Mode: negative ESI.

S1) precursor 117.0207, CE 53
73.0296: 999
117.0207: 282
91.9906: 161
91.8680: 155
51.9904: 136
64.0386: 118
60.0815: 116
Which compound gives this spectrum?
By mass alone: 73.0296 C3H5O2-. It comes off at 17.5 min.

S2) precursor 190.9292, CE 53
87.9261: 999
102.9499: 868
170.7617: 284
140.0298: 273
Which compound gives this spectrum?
Reads as inorganic or metal-containing ion. A better scan would help confirm this. Estimated probability 0.78. It comes off at 17.5 min.

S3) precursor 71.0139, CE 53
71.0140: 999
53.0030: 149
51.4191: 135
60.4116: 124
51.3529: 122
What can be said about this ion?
Composition C3H3O2-; not identified further. A better scan would help confirm this. It comes off at 17.4 min.

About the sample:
Acquired on: Thermo Q Exactive Orbitrap
Run type: pooled QC
Sample metadata: chromatography: HILIC; Merck SeQuant ZIC-HILIC (150 x 2.1 mm, 5 µm); treatment group: Quality Control; sample source: Quality Control
Project: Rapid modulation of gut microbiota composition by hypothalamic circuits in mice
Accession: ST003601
